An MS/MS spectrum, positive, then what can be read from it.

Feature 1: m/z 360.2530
60.045, 100% = C2H6NO+; 67.055, 16% = C5H7+; 69.070, 20% = C5H9+; 74.097, 38% = C4H12N+; 81.070, 61% = C6H9+; 93.070, 35% = C7H9+; 95.086, 77% = C7H11+; 105.070, 22% = C8H9+; 107.086, 43% = C8H11+; 109.101, 80% = C8H13+; 119.086, 34% = C9H11+; 121.101, 37%; 123.117, 43%; 124.076, 35% = C7H10NO+; 131.085, 24%; 133.101, 49%; 135.117, 24%; 137.132, 34% = C10H17+; 145.101, 22%; 147.117, 50%; 149.132, 40%; 159.117, 26%; 161.132, 30%; 165.091, 31% = C10H13O2+; 173.132, 33%; 175.148, 22% = C13H19+; 179.106, 15% = C11H15O2+; 187.148, 16% = C14H19+; 193.122, 24% = C12H17O2+; 199.148, 23% = C15H19+; 201.164, 17% = C15H21+; 255.210, 58% = C19H27+; 256.214, 14%; 257.226, 49% = C19H29+; 301.216, 48% = C20H29O2+ (C2H5NO lost); 303.231, 24%
Interpretation: Likely formula C22H33NO3 ([M+H]+, ion C22H34NO3+). Observed at 507 s.
Ranked candidates for C22H33NO3 [M+H]+: CC(=O)NOC(=O)C1=CCC2C3CCC4CCCCC4(C)C3CCC12C (19%) | CC(=O)NC1CCC2(C)C(=CCC3C2CCC2(C)C(C(=O)O)CCC32)C1 (11%) | CC1(C(=O)O)CCCC2(C)C3CC4C#CC3(CCC12)CC4C[N+](C)(C)[O-] (9%) | not listed (61%)

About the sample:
Source given for the study: environmental samples
MS platform: Q Exactive HF
Preparation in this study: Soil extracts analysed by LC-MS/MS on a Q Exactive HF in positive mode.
Method: positive mode LC-MS/MS, Q Exactive HF
Material: forest soil
Setting: forest
Data set: Tuebingen Forest Soil Meta-Metabolome
